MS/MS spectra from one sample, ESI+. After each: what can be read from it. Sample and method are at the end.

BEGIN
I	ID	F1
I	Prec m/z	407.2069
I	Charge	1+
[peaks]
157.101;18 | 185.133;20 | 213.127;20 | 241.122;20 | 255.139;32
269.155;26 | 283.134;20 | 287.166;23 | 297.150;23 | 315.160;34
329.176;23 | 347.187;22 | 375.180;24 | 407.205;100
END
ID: Precursor loses CH4O to 375.180, C2H4O2 to 347.187. Fragments: 375.180 C21H27O6+, 315.160 C19H23O4+, 269.155 C18H21O2+, 255.139 C17H19O2+. Ion C22H31O7+, likely [M+H]+ of C22H30O7; structure open. tR 10.0 min.

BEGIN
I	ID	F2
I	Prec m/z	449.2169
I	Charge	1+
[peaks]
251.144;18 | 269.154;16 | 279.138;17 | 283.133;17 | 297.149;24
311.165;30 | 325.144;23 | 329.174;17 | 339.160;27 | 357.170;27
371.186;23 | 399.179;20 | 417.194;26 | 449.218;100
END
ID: Precursor loses C6H12O6 to 269.154. Fragment formulas: 357.170 C21H25O5+, 339.160 C21H23O4+, 311.165 C20H23O3+, 297.149 C19H21O3+. Ion C24H33O8+, likely [M+H]+ of C24H32O8; structure open. tR 9.6 min.

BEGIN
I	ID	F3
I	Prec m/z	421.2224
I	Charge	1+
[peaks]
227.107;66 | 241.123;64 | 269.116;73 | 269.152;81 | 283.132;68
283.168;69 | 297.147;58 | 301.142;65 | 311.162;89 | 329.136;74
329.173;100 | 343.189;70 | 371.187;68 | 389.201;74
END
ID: Ion formula probably C23H33O7+. A better scan would help confirm this. tR 9.7 min.

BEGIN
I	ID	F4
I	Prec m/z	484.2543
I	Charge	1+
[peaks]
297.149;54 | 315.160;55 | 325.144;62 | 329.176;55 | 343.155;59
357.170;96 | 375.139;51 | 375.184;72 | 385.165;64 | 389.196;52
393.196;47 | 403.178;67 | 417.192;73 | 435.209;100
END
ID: Fragments: 417.192 C23H29O7+, 389.196 C22H29O6+, 385.165 C22H25O6+, 357.170 C21H25O5+. Ion formula C24H38NO9+; adduct and structure open. tR 9.5 min.

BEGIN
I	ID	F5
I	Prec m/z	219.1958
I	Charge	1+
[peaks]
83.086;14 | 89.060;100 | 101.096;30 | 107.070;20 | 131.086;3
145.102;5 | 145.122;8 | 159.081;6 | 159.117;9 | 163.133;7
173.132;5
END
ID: Fragment formulas: 145.122 C8H17O2+, 107.070 C4H11O3+, 101.096 C6H13O+, 83.086 C6H11+. [M+H]+ of C12H26O3; a weak lead is 1-[2-(2-butoxyethoxy)ethoxy]butane, CCCCOCCOCCOCCCC or something close to it. Likely class: Organooxygen compounds. tR 10.0 min.

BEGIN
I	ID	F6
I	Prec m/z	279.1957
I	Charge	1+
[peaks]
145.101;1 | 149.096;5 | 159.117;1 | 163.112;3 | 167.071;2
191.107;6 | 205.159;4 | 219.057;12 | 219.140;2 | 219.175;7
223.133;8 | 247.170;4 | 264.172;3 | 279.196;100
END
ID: Precursor loses CH4O to 247.170, C4H8 to 223.133, C2H4O2 to 219.175. Fragment formulas: 247.170 C16H23O2+, 223.133 C13H19O3+, 219.175 C15H23O+, 205.159 C14H21O+, 191.107 C12H15O2+, 149.096 C10H13O+. Ion C17H27O3+, likely [M+H]+ of C17H26O3; structure open. tR 10.1 min.

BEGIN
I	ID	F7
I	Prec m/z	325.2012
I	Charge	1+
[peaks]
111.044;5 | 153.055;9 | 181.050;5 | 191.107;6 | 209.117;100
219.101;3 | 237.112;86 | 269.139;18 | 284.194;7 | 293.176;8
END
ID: Precursor loses C4H8 to 269.139. Fragment formulas: 237.112 C13H17O4+, 209.117 C12H17O3+. Ion C18H29O5+, likely [M+H]+ of C18H28O5; structure open. tR 10.1 min.

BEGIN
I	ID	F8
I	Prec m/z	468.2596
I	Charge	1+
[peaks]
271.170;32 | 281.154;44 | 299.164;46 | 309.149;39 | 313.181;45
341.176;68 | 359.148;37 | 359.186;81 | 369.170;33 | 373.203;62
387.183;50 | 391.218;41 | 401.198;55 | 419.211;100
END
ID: Main product ions: 359.186 C21H27O5+, 341.176 C21H25O4+. Ion C24H38NO8+, likely [M+NH4]+ of C24H34O8; structure open. tR 9.8 min.

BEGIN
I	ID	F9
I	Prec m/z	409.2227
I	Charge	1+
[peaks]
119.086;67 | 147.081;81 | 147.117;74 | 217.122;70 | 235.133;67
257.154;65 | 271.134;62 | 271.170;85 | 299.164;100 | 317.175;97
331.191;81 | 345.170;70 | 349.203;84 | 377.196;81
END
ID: Precursor loses CH4O to 377.196. Assigned ions: 317.175 C19H25O4+, 299.164 C19H23O3+. Ion C22H33O7+, likely [M+H]+ of C22H32O7; structure open. tR 9.8 min.

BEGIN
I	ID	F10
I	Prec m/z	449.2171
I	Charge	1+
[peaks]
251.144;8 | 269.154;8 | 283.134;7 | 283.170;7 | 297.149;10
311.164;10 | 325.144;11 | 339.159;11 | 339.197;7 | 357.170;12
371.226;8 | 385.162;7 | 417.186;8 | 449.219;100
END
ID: Precursor loses C6H12O6 to 269.154. Main product ions: 357.170 C21H25O5+, 339.159 C21H23O4+, 311.164 C20H23O3+, 297.149 C19H21O3+, 269.154 C18H21O2+, 251.144 C18H19O+. Ion formula probably C24H33O8+. tR 10.0 min.

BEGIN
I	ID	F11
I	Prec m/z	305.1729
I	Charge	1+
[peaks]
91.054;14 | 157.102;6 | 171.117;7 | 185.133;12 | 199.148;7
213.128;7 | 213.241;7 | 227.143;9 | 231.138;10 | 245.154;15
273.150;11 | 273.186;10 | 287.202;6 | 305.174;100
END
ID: Ion C16H26NaO4+, likely [M+Na]+ of C16H26O4; structure open. Another ion of the same compound would help confirm this. tR 10.1 min.

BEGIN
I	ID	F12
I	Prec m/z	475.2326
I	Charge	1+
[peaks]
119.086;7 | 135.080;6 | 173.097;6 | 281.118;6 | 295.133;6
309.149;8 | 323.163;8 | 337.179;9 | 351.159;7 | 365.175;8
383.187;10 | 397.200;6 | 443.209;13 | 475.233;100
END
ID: Fragment formulas: 383.187 C23H27O5+, 337.179 C22H25O3+. Ion formula probably C26H35O8+. tR 9.9 min.

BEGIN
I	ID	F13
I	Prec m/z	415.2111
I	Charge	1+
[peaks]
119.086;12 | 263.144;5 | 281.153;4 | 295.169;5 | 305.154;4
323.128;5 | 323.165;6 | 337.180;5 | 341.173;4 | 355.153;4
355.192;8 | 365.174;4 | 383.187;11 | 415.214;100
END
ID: Ion formula probably C24H31O6+. tR 10.0 min.
Possible structures for C24H30O6 [M+H]+ (probability): Eplerenone, COC(=O)C1CC2=CC(=O)CCC2(C)C23OC2CC2(C)C(CCC24CCC(=O)O4)C13 0.32; COC(=O)C1CC2=CC(=O)CCC2(C)C2C3OC3C3(C)C(CCC34CCC(=O)O4)C12 0.06; none of these 0.62

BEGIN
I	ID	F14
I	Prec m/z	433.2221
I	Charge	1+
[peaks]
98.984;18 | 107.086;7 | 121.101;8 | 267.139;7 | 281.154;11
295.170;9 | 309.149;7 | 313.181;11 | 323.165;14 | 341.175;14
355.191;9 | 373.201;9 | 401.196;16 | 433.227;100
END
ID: Precursor loses CH4O to 401.196, C2H4O2 to 373.201. By mass alone: 121.101 C9H13+, 107.086 C8H11+. tR 10.1 min.

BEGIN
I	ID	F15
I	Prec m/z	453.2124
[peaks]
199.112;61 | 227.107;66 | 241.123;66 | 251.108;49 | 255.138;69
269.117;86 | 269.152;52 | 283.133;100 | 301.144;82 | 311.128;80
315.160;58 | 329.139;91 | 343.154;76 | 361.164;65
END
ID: Fragments: 343.154 C20H23O5+, 301.144 C18H21O4+, 255.138 C17H19O2+. Ion formula probably C23H33O9+. tR 9.7 min.

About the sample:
Source given for the study: environmental samples
MS platform: Q Exactive
Sample metadata: extract: solid phase extraction (PPL), methanol; method: C18 reverse phase, Q Exactive, positive ESI; material: dissolved organic matter from seawater (PPL extract); setting: Station M
Dataset: Lab ETNP 2017 and 2018
Keywords: DOM, marine metabolomes
Accession: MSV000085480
